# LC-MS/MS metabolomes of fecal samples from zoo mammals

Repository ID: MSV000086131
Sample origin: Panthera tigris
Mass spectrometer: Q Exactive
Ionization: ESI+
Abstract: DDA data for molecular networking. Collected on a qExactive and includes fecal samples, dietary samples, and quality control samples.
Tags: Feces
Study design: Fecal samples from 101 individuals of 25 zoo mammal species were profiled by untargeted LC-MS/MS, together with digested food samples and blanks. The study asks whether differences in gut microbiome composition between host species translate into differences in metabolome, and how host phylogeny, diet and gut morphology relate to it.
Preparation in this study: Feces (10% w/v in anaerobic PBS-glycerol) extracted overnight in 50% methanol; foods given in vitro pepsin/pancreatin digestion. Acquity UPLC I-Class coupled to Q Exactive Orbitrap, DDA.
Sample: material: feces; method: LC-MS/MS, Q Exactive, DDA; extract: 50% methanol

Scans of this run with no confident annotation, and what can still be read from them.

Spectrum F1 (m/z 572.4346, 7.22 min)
57.070 <113> C4H9+
71.086 <140> C5H11+
73.065 <36>
85.101 <172> C6H13+
87.044 <58> C4H7O2+
89.060 <999> C4H9O2+
117.091 <27>
133.086 <581> C6H13O3+
177.112 <97> C8H17O4+
ID: [M+NH4]+ of C28H58O10; a weak lead is CCCCCCCCCCOCCOCCOCCOCCOCCOCCOCCOCCOCCO or something close to it. Class: Organooxygen compounds.
Structure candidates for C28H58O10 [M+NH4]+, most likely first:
CCCCCCCCCCOCCOCCOCCOCCOCCOCCOCCOCCOCCO, p=0.54
CC(C)CCCCCCCOCCOCCOCCOCCOCCOCCOCCOCCOCCO, p=0.04
none of these, p=0.42

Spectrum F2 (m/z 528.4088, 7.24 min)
57.070 <124> C4H9+
71.086 <157> C5H11+
73.065 <27>
85.101 <164> C6H13+
87.044 <48> C4H7O2+
89.060 <999> C4H9O2+
99.117 <22>
117.091 <20>
133.086 <614> C6H13O3+
177.112 <104> C8H17O4+
447.346 <24>
487.250 <24>
ID: Likely CCCCCCCCCCOCCOCCOCCOCCOCCOCCOCCOCCO or a close isomer (C26H54O9, [M+NH4]+). Class: Organooxygen compounds.
Structure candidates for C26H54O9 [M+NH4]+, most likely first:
CCCCCCCCCCOCCOCCOCCOCCOCCOCCOCCOCCO, p=0.71
none of these, p=0.29

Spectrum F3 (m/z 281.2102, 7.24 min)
83.085 <250> C6H11+ loss of C11H18O3
84.960 <187>
107.085 <182> C8H11+ loss of C9H18O3
121.101 <599> C9H13+ loss of C8H16O3
133.101 <319> C10H13+ loss of C7H16O3
135.117 <283> C10H15+ loss of C7H14O3
137.096 <477> C9H13O+ loss of C8H16O2
147.117 <193> C11H15+ loss of C6H14O3
151.112 <248> C10H15O+ loss of C7H14O2
199.039 <408>
213.163 <301> C16H21+ loss of CH8O3
217.049 <999>
231.174 <318> C16H23O+ loss of CH6O2
249.185 <659> C16H25O2+ loss of CH4O
ID: The ion is C17H29O3+.

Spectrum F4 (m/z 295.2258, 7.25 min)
67.054 <253> C5H7+
71.086 <999> C5H11+
81.070 <435> C6H9+
93.070 <516> C7H9+
95.085 <406> C7H11+
99.080 <858> C6H11O+ loss of C12H20O2
107.085 <356> C8H11+ loss of C10H20O3
121.101 <360> C9H13+ loss of C9H18O3
135.117 <417> C10H15+ loss of C8H16O3
147.117 <241> C11H15+ loss of C7H16O3
151.112 <440> C10H15O+ loss of C8H16O2
161.133 <335> C12H17+ loss of C6H14O3
179.143 <655> C12H19O+ loss of C6H12O2
277.216 <466> C18H29O2+ loss of H2O
ID: C18H31O3+; most likely C18H30O3 as [M+H]+. No structure assigned. Class: Fatty Acyls.

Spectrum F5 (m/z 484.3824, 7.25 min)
57.070 <114> C4H9+
71.086 <144> C5H11+
73.065 <20>
85.101 <148> C6H13+
87.044 <29>
89.060 <999> C4H9O2+
133.086 <664> C6H13O3+
177.112 <125> C8H17O4+
447.348 <26>
ID: [M+NH4]+ of C24H50O8; a weak lead is CCCCCCCCCCOCCOCCOCCOCCOCCOCCOCCO or something close to it. Class: Organooxygen compounds.
Structure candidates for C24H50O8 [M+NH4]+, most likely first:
CCCCCCCCCCOCCOCCOCCOCCOCCOCCOCCO, p=0.67
none of these, p=0.33

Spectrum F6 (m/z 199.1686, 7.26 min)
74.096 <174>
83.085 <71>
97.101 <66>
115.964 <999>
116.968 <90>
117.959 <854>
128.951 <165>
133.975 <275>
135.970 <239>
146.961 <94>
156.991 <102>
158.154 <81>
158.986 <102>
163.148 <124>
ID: The ion is C12H23O2+. Possibly formed in the source. Some main peaks are unassigned, so the spectrum may be mixed.

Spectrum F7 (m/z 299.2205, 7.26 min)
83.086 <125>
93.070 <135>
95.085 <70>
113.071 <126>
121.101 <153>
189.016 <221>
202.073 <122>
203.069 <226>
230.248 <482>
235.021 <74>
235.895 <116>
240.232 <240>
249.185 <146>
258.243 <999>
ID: The ion is C17H31O4+. Another ion of the same compound would help confirm this. Some main peaks are unassigned, so the spectrum may be mixed.

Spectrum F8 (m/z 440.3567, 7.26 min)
57.070 <113> C4H9+
71.086 <138> C5H11+
85.101 <140> C6H13+
87.044 <24>
89.060 <999> C4H9O2+
133.086 <646> C6H13O3+
177.112 <125> C8H17O4+
195.122 <30>
239.149 <25>
283.175 <78> C12H27O7+ loss of C10H23N
ID: [M+NH4]+ of C22H46O7; a weak lead is CCCCCCCCCCOCCOCCOCCOCCOCCOCCO or something close to it. Class: Organooxygen compounds.
Structure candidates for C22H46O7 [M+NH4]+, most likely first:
CCCCCCCCCCOCCOCCOCCOCCOCCOCCO, p=0.63
CC(C)CCCCCCCOCCOCCOCCOCCOCCOCCO, p=0.06
none of these, p=0.31

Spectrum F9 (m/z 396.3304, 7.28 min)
57.070 <110> C4H9+
71.086 <149> C5H11+
85.101 <156> C6H13+
89.060 <999> C4H9O2+
107.070 <32>
133.086 <716> C6H13O3+
151.097 <62> C6H15O4+
177.112 <85> C8H17O4+
189.006 <24>
195.123 <55> C8H19O5+
199.026 <23>
239.149 <182> C10H23O6+ loss of C10H23N
261.091 <25>
ID: [M+NH4]+ of C20H42O6; a weak lead is 2-[2-[2-[2-(2-decoxyethoxy)ethoxy]ethoxy]ethoxy]ethanol, CCCCCCCCCCOCCOCCOCCOCCOCCO or something close to it.
Structure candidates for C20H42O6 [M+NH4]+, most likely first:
2-[2-[2-[2-(2-decoxyethoxy)ethoxy]ethoxy]ethoxy]ethanol, CCCCCCCCCCOCCOCCOCCOCCOCCO, p=0.51
CCCCC(C)CCCCOCCOCCOCCOCCOCCO, p=0.06
CCCCCCC(C)CCOCCOCCOCCOCCOCCO, p=0.05
CC(C)CCCCCCCOCCOCCOCCOCCOCCO, p=0.04
CCCCCC(C)CCCOCCOCCOCCOCCOCCO, p=0.04
none of these, p=0.30

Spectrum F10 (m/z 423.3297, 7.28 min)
57.070 <124> C4H9+
71.086 <170> C5H11+
85.101 <191> C6H13+
89.060 <999> C4H9O2+
133.086 <387> C6H13O3+
177.112 <55> C8H17O4+
ID: [M+H]+ of C22H46O7; a weak lead is CCCCCCCCCCOCCOCCOCCOCCOCCOCCO or something close to it. Class: Organooxygen compounds.
Structure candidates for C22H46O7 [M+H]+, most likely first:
CCCCCCCCCCOCCOCCOCCOCCOCCOCCO, p=0.60
none of these, p=0.40

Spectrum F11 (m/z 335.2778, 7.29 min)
57.070 <183> C4H9+
71.086 <161> C5H11+
81.070 <43> C6H9+
85.101 <193> C6H13+
89.060 <999>
95.086 <37>
107.070 <70> C4H11O3+
133.086 <399>
151.097 <57> C6H15O4+ loss of C12H24O
177.112 <46>
195.122 <145> C8H19O5+ loss of C10H20
ID: [M+H]+ of C18H38O5; a weak lead is 2-[2-[2-(2-decoxyethoxy)ethoxy]ethoxy]ethanol, CCCCCCCCCCOCCOCCOCCOCCO or something close to it. Class: Organooxygen compounds.
Structure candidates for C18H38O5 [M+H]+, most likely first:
2-[2-[2-(2-decoxyethoxy)ethoxy]ethoxy]ethanol, CCCCCCCCCCOCCOCCOCCOCCO, p=0.70
none of these, p=0.30

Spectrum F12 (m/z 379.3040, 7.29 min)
57.070 <136> C4H9+
71.086 <143> C5H11+
85.101 <141> C6H13+
89.060 <999> C4H9O2+
133.086 <437> C6H13O3+
177.112 <44> C8H17O4+
189.006 <23>
239.149 <26>
339.193 <22>
ID: [M+H]+ of C20H42O6; a weak lead is 2-[2-[2-[2-(2-decoxyethoxy)ethoxy]ethoxy]ethoxy]ethanol, CCCCCCCCCCOCCOCCOCCOCCOCCO or something close to it. Class: Organooxygen compounds.
Structure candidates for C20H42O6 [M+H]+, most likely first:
2-[2-[2-[2-(2-decoxyethoxy)ethoxy]ethoxy]ethoxy]ethanol, CCCCCCCCCCOCCOCCOCCOCCOCCO, p=0.61
CCCCCCC(C)CCOCCOCCOCCOCCOCCO, p=0.03
none of these, p=0.36

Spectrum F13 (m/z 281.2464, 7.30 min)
69.070 <230> C5H9+
81.070 <149> C6H9+
83.085 <260> C6H11+ loss of C12H22O2
84.960 <171>
95.085 <184> C7H11+ loss of C11H22O2
97.101 <224> C7H13+ loss of C11H20O2
109.101 <129> C8H13+ loss of C10H20O2
111.117 <122> C8H15+ loss of C10H18O2
121.101 <144> C9H13+ loss of C9H20O2
133.101 <129> C10H13+ loss of C8H20O2
147.117 <114> C11H15+ loss of C7H18O2
199.039 <363>
217.049 <999>
245.226 <200> C18H29+ loss of 2 H2O
ID: The ion is C18H33O2+.

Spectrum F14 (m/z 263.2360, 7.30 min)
67.054 <397> C5H7+ loss of C13H24O
81.070 <761> C6H9+ loss of C12H22O
95.085 <892> C7H11+ loss of C11H20O
107.085 <248> C8H11+ loss of C10H20O
109.101 <713> C8H13+ loss of C10H18O
121.101 <425> C9H13+ loss of C9H18O
123.117 <394> C9H15+ loss of C9H16O
133.101 <366> C10H13+ loss of C8H18O
135.117 <314> C10H15+ loss of C8H16O
147.117 <324> C11H15+ loss of C7H16O
149.132 <377> C11H17+ loss of C7H14O
161.132 <287> C12H17+ loss of C6H14O
245.226 <898> C18H29+ loss of H2O
263.237 <999> precursor
ID: The ion is C18H31O+. Class: Fatty Acyls.

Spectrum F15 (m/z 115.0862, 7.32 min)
56.050 <27> C3H6N+ loss of C2H5NO
58.065 <202> C3H8N+ loss of C2H3NO
87.092 <141> C4H11N2+ loss of CO
115.087 <999> precursor
ID: C5H11N2O+; most likely C5H10N2O as [M+H]+. No structure assigned.
Structure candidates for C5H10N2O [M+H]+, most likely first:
1,3-Dimethyl-2-imidazolidinone, CN1CCN(C)C1=O, p=0.34
1-methylpiperazin-2-one, CN1CCNCC1=O, p=0.07
none of these, p=0.59
